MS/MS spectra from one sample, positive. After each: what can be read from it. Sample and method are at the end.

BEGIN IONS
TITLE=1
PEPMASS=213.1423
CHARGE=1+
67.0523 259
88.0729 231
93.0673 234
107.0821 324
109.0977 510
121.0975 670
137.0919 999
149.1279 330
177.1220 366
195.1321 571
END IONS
Neutral losses: H2O to 195.1321, 2 H2O to 177.1220. Fragments with one fitting formula: 149.1279 C6H17N2O2+. Elutes at 5.5 min.

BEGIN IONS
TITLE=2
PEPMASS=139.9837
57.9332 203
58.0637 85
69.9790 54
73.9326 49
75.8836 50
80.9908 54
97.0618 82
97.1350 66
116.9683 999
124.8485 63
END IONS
Likely inorganic or metal-containing ion. This scan alone may not settle the call. Confidence 0.78. Elutes at 5.6 min.

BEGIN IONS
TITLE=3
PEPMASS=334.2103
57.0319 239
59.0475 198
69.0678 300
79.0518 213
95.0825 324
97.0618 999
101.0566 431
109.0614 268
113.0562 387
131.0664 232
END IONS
Best ion formula, uncertain: C16H29N3NaO3+. This ion alone may not settle the call. Confidence 0.63. Elutes at 5.5 min.
Fragment ions: 109.0614 = C2H9N2O3+; 97.0618 = C4H10NaO+

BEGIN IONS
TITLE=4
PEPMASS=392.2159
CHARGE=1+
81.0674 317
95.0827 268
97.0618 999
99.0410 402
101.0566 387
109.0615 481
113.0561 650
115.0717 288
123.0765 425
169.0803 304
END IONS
No confident match or formula. Elutes at 5.4 min.

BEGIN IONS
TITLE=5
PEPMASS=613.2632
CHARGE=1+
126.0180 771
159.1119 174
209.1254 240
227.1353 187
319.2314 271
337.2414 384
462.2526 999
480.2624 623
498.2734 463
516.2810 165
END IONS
Fragments with one fitting formula: 126.0180 C5H4NO3+. Elutes at 5.5 min.

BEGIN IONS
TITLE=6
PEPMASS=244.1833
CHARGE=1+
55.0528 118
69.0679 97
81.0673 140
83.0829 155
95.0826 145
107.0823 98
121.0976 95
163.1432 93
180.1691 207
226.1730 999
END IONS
Neutral losses: H2O to 226.1730. Elutes at 5.5 min.

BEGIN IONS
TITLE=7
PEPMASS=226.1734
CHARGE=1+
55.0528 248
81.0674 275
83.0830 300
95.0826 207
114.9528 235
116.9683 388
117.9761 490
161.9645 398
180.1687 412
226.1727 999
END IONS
Neutral losses: CH2O2 to 180.1687. Elutes at 5.5 min.

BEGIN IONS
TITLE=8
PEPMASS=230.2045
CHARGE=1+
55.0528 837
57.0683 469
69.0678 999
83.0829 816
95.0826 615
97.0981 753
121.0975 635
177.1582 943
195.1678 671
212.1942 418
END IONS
Neutral losses: H2O to 212.1942, H2O + NH3 to 195.1678. Elutes at 5.7 min.

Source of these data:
Source: Mus musculus
Instrument: Q Exactive
Dataset: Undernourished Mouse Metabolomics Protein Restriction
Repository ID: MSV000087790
